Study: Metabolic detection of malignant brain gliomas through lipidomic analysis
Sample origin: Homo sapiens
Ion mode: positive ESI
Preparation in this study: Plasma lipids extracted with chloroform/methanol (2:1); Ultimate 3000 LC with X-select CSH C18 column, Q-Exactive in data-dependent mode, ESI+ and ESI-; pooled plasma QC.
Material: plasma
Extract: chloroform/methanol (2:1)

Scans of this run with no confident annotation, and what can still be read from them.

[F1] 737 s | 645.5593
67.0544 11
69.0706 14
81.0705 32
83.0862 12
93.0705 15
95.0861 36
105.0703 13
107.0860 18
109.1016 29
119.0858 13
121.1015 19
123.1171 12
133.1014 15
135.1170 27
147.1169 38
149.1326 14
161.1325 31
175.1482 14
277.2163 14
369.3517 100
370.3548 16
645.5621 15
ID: Probably CE 18:4, C45H72O2, as [M+H]+.
Fragment ions: 67.0544 C5H7+ | 69.0706 C5H9+ | 81.0705 C6H9+ | 83.0862 C6H11+ | 93.0705 C7H9+ | 95.0861 C7H11+ | 105.0703 C8H9+ | 107.0860 C8H11+ | 109.1016 C8H13+ | 119.0858 C9H11+ | 121.1015 C9H13+ | 123.1171 C9H15+ | 133.1014 C10H13+ | 135.1170 C10H15+ | 147.1169 C11H15+ | 149.1326 C11H17+ | 161.1325 C12H17+ | 175.1482 C13H19+ | 277.2163 C18H29O2+ | 369.3517 C27H45+ | 645.5621 C45H73O2+ (precursor)

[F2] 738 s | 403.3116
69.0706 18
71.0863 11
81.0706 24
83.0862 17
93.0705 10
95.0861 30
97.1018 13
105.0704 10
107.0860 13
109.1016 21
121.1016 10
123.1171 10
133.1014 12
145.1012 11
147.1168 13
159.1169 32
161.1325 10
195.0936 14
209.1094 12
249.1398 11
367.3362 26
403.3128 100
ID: Precursor loses HCl to 367.3362. Small ions: 161.1325 C12H17+, 159.1169 C12H15+, 147.1168 C11H15+, 145.1012 C11H13+, 133.1014 C10H13+, 123.1171 C9H15+, 121.1016 C9H13+, 109.1016 C8H13+, 107.0860 C8H11+, 105.0704 C8H9+, 97.1018 C7H13+, 95.0861 C7H11+, 93.0705 C7H9+, 83.0862 C6H11+, 81.0706 C6H9+, 71.0863 C5H11+, 69.0706 C5H9+. No confident formula. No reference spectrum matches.

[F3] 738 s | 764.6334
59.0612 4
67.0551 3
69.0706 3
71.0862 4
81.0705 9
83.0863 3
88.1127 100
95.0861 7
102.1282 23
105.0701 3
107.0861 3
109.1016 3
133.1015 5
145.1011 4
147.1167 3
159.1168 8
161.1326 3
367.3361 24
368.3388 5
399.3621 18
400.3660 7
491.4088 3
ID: Small ions: 159.1168 C12H15+, 102.1282 C6H16N+, 95.0861 C7H11+, 88.1127 C5H14N+, 81.0705 C6H9+. No confident formula. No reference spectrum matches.
